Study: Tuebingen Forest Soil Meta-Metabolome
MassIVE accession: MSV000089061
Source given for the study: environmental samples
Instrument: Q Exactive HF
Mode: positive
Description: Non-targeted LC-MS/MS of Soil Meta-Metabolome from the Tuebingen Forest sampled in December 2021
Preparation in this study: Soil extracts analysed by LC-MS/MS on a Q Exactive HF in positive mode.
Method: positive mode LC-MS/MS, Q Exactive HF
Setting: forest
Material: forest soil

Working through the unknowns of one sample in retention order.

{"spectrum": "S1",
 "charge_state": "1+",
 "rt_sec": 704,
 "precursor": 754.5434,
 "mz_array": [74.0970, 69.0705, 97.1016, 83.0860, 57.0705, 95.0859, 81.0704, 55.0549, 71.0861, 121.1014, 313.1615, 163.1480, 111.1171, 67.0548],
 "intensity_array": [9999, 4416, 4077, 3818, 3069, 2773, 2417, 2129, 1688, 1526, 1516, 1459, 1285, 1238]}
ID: Low-mass fragments fit 163.1480 C12H19+, 111.1171 C8H15+, 97.1016 C7H13+, 95.0859 C7H11+.

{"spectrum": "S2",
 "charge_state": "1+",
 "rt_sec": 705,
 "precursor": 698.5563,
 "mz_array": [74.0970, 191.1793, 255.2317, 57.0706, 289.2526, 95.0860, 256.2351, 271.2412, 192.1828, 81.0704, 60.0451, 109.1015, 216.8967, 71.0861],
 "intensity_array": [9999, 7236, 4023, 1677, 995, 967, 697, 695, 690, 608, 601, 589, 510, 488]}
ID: Low-mass fragments fit 109.1015 C8H13+, 95.0860 C7H11+, 81.0704 C6H9+.

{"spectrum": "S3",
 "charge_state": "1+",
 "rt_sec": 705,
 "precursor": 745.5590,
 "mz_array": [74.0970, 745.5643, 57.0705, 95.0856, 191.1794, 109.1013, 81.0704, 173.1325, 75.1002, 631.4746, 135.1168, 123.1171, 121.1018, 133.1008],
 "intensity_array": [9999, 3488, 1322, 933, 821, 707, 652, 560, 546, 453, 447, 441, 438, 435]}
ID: Low-mass fragments fit 109.1013 C8H13+, 95.0856 C7H11+, 81.0704 C6H9+.

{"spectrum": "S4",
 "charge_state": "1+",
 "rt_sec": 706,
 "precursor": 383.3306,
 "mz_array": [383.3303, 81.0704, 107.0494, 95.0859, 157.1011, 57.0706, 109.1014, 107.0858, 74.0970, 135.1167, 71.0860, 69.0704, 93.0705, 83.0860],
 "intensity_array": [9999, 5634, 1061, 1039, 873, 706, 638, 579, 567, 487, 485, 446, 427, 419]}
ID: [M+H]+ of C27H42O; a weak lead is 3,5-cholestadien-7-one, CC(C)CCCC(C)C1CCC2C3C(=O)C=C4C=CCCC4(C)C3CCC12C or something close to it. Estimated probability 0.51.
Peak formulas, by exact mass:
  57.0706: C4H9+
  69.0704: C5H9+
  71.0860: C5H11+
  81.0704: C6H9+
  83.0860: C6H11+
  93.0705: C7H9+
  95.0859: C7H11+
  107.0494: C7H7O+
  107.0858: C8H11+
  109.1014: C8H13+
  157.1011: C12H13+
  383.3303: C27H43O+ precursor
Ranked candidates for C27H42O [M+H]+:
  41% 3,5-cholestadien-7-one, CC(C)CCCC(C)C1CCC2C3C(=O)C=C4C=CCCC4(C)C3CCC12C
  20% CC(C)CCCC(C)C1CCC2C3=CC=C4CC(=O)CCC4(C)C3CCC21C
  6% CC(C)CCCC(C)C1CCC2C3=CC(=O)C4CC=CCC4(C)C3CCC21C
  33% other

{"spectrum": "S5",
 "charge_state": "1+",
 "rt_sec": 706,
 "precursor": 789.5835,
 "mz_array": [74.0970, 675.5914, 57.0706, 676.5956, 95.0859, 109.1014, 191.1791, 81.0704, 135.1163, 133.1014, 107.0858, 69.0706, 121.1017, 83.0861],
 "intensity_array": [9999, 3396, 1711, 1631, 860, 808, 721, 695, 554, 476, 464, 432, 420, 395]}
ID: Low-mass fragments fit 109.1014 C8H13+, 95.0859 C7H11+.

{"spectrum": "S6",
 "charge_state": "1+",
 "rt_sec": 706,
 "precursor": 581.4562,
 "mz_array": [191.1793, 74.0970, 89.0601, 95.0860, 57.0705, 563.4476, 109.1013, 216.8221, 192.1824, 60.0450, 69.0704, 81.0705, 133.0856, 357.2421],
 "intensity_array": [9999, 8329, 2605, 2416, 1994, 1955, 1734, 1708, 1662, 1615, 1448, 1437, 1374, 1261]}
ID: Best ion formula, uncertain: C38H61O4+. Estimated probability 0.86.
Peak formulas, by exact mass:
  57.0705: C4H9+
  69.0704: C5H9+
  81.0705: C6H9+
  95.0860: C7H11+
  109.1013: C8H13+
  191.1793: C14H23+
  357.2421: C23H33O3+
  563.4476: C38H59O3+

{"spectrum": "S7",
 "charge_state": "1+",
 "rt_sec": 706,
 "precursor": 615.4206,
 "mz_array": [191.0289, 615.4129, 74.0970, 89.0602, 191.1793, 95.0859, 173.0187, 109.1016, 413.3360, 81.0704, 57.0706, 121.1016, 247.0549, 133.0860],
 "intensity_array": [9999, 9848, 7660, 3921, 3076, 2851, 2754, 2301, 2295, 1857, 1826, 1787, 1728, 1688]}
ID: Low-mass fragments fit 109.1016 C8H13+, 95.0859 C7H11+, 89.0602 C4H9O2+, 81.0704 C6H9+.

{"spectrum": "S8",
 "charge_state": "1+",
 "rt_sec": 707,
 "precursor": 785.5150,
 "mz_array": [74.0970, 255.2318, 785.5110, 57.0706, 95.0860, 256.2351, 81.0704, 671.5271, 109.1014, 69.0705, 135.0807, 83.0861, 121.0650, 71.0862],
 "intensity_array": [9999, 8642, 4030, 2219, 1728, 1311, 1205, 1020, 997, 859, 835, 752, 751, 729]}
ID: Low-mass fragments fit 135.0807 C9H11O+, 121.0650 C8H9O+, 109.1014 C8H13+, 95.0860 C7H11+.

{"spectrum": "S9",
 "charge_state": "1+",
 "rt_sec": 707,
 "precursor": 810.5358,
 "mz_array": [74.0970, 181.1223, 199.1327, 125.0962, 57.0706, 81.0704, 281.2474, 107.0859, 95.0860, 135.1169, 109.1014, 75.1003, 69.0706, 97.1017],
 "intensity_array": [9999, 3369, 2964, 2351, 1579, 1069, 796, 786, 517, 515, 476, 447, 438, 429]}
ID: Best ion formula, uncertain: C44H76NO12+. Estimated probability 0.81.
Peak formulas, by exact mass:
  57.0706: C4H9+
  69.0706: C5H9+
  81.0704: C6H9+
  95.0860: C7H11+
  97.1017: C7H13+
  107.0859: C8H11+
  109.1014: C8H13+
  125.0962: C8H13O+
  181.1223: C11H17O2+
  199.1327: C11H19O3+
  281.2474: C18H33O2+

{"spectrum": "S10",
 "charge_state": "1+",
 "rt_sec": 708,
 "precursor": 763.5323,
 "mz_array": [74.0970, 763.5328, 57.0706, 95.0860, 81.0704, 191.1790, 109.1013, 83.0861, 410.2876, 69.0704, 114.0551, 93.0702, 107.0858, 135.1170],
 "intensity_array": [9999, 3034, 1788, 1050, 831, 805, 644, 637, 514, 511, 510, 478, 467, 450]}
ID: Low-mass fragments fit 114.0551 C5H8NO2+, 109.1013 C8H13+, 95.0860 C7H11+.

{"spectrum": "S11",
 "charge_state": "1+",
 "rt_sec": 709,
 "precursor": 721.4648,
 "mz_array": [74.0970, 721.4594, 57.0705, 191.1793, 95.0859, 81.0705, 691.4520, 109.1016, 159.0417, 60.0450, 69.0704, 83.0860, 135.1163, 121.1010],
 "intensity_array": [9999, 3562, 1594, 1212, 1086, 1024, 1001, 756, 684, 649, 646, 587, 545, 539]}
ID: Low-mass fragments fit 109.1016 C8H13+, 95.0859 C7H11+, 83.0860 C6H11+.

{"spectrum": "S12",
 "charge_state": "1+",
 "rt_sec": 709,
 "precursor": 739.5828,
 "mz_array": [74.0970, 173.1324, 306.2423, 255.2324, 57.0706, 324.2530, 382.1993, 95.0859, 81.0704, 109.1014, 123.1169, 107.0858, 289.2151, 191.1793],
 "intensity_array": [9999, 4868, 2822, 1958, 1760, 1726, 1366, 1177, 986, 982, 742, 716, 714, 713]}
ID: Low-mass fragments fit 109.1014 C8H13+, 107.0858 C8H11+, 95.0859 C7H11+, 81.0704 C6H9+.

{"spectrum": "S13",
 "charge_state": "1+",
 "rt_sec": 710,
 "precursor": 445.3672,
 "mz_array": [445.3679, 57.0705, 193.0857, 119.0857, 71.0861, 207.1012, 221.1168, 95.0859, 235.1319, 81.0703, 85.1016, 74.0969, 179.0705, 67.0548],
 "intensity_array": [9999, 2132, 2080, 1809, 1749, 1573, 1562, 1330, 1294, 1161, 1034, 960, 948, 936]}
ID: Best ion formula, uncertain: C29H49O3+. Estimated probability 0.81.
Peak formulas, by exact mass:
  57.0705: C4H9+
  67.0548: C5H7+
  71.0861: C5H11+
  81.0703: C6H9+
  85.1016: C6H13+
  95.0859: C7H11+
  119.0857: C9H11+
  179.0705: C10H11O3+
  193.0857: C11H13O3+
  207.1012: C12H15O3+
  221.1168: C13H17O3+
  445.3679: C29H49O3+ precursor

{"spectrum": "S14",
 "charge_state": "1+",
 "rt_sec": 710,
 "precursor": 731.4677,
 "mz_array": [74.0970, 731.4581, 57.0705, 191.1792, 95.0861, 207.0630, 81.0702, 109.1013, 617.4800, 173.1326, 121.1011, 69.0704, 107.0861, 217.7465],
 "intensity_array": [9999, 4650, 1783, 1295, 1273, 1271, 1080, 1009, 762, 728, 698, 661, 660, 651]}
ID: Low-mass fragments fit 109.1013 C8H13+, 81.0702 C6H9+.

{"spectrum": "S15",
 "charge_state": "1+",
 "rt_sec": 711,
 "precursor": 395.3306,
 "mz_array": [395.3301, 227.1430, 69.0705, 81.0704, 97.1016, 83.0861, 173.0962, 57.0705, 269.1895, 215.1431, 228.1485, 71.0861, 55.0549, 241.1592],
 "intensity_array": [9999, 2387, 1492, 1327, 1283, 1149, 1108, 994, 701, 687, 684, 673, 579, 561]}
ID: Best ion formula, uncertain: C28H43O+. Likely class: Steroids and steroid derivatives. Estimated probability 0.77.
Peak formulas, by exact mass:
  55.0549: C4H7+
  57.0705: C4H9+
  69.0705: C5H9+
  71.0861: C5H11+
  81.0704: C6H9+
  83.0861: C6H11+
  97.1016: C7H13+
  173.0962: C12H13O+
  215.1431: C15H19O+
  227.1430: C16H19O+
  241.1592: C17H21O+
  269.1895: C19H25O+
  395.3301: C28H43O+ precursor

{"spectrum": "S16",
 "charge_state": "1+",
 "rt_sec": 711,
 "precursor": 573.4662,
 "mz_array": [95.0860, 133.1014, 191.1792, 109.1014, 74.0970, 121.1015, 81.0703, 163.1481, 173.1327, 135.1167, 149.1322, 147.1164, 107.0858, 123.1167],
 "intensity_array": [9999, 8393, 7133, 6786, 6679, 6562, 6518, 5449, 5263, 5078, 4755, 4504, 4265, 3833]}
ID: Best ion formula, uncertain: C40H61O2+. Estimated probability 0.63.
Peak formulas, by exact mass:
  81.0703: C6H9+
  95.0860: C7H11+
  107.0858: C8H11+
  109.1014: C8H13+
  149.1322: C11H17+
  163.1481: C12H19+
  191.1792: C14H23+

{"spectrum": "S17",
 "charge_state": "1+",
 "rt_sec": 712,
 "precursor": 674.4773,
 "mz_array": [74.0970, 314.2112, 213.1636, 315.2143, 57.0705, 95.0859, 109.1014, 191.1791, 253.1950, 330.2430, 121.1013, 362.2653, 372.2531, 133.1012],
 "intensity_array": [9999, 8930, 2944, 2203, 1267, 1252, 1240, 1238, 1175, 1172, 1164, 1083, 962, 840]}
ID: Low-mass fragments fit 109.1014 C8H13+, 95.0859 C7H11+.

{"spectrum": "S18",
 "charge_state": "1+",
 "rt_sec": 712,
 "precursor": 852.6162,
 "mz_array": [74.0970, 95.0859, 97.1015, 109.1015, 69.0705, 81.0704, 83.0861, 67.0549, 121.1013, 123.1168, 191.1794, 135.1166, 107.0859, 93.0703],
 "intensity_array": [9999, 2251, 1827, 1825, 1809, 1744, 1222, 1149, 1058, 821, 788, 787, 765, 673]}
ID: Low-mass fragments fit 109.1015 C8H13+, 107.0859 C8H11+, 97.1015 C7H13+, 95.0859 C7H11+, 93.0703 C7H9+, 81.0704 C6H9+.

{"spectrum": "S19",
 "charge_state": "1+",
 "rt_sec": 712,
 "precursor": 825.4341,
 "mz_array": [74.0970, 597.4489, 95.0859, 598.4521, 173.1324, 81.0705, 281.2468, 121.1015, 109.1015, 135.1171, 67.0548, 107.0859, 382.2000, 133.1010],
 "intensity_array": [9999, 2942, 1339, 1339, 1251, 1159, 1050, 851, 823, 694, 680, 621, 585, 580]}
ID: Low-mass fragments fit 109.1015 C8H13+, 107.0859 C8H11+, 95.0859 C7H11+.

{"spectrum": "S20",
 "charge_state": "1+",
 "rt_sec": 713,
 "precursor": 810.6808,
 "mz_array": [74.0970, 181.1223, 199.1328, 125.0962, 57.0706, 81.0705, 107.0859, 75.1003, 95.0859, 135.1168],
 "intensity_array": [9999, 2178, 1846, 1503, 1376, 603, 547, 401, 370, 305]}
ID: Low-mass fragments fit 125.0962 C8H13O+, 107.0859 C8H11+.

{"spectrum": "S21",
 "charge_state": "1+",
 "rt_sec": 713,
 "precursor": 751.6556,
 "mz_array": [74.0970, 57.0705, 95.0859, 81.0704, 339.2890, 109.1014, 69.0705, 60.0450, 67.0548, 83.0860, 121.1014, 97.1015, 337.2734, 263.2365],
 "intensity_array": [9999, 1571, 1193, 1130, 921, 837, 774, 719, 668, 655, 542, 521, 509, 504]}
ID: Low-mass fragments fit 109.1014 C8H13+, 97.1015 C7H13+, 95.0859 C7H11+, 83.0860 C6H11+.

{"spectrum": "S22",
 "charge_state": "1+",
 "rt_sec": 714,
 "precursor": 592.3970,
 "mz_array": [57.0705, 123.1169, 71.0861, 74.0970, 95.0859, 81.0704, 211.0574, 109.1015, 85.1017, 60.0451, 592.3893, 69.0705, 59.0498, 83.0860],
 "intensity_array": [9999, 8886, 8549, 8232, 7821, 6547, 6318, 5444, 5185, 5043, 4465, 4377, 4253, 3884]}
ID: Low-mass fragments fit 109.1015 C8H13+, 95.0859 C7H11+, 85.1017 C6H13+, 83.0860 C6H11+, 81.0704 C6H9+.

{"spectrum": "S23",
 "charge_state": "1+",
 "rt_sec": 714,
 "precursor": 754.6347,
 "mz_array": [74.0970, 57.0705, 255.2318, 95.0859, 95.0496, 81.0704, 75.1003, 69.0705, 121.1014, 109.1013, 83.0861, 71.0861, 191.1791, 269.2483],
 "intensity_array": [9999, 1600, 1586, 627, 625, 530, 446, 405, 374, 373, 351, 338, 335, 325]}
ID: Low-mass fragments fit 95.0859 C7H11+, 95.0496 C6H7O+.

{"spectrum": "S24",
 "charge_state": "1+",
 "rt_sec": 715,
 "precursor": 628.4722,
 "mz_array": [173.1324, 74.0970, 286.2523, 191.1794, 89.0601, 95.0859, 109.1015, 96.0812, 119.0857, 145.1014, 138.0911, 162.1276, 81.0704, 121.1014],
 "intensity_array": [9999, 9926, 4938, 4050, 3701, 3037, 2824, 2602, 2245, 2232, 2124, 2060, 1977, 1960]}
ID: Low-mass fragments fit 162.1276 C11H16N+, 138.0911 C8H12NO+, 119.0857 C9H11+, 109.1015 C8H13+, 96.0812 C6H10N+, 95.0859 C7H11+, 89.0601 C4H9O2+.

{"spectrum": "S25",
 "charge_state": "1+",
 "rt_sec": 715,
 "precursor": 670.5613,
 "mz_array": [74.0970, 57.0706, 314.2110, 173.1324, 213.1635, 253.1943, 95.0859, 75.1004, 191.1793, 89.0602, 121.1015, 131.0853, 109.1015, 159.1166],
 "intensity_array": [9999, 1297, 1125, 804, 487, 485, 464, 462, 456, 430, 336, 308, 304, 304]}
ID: Best ion formula, uncertain: C39H76NO7+. This spectrum alone may not be enough to confirm it. Estimated probability 0.63.
Peak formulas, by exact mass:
  57.0706: C4H9+
  95.0859: C7H11+
  191.1793: C14H23+
  213.1635: C16H21+
  253.1943: C19H25+
  314.2110: C20H28NO2+

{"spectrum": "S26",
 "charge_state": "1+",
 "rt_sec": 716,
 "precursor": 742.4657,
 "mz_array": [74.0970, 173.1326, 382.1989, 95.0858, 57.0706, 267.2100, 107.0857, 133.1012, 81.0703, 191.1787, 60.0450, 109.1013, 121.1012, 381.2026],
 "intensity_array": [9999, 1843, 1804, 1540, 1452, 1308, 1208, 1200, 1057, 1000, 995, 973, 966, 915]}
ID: Low-mass fragments fit 109.1013 C8H13+, 107.0857 C8H11+, 95.0858 C7H11+, 81.0703 C6H9+.

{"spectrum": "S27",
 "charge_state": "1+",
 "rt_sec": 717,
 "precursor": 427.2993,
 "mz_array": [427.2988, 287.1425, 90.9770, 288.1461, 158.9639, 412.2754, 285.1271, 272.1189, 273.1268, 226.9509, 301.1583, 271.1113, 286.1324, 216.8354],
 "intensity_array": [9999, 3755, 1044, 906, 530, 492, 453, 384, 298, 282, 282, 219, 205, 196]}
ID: Best ion formula, uncertain: C31H39O+. Estimated probability 0.51.
Peak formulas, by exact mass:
  271.1113: C20H15O+
  272.1189: C20H16O+•
  273.1268: C20H17O+
  285.1271: C21H17O+
  287.1425: C21H19O+
  301.1583: C22H21O+
  412.2754: C30H36O+•
  427.2988: C31H39O+ precursor

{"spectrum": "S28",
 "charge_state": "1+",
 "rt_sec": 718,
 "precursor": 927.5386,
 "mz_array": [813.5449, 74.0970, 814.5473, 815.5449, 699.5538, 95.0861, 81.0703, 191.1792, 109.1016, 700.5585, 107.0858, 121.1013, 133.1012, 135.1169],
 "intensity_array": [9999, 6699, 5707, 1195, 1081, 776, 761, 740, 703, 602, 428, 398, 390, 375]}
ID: Low-mass fragments fit 109.1016 C8H13+, 81.0703 C6H9+.

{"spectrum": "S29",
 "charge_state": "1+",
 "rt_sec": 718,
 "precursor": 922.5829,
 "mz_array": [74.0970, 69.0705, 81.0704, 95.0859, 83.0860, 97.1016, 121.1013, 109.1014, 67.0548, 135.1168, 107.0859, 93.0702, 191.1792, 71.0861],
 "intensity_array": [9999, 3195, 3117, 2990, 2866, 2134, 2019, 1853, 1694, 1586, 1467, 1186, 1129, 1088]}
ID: Low-mass fragments fit 109.1014 C8H13+, 107.0859 C8H11+, 97.1016 C7H13+, 95.0859 C7H11+, 93.0702 C7H9+, 83.0860 C6H11+.
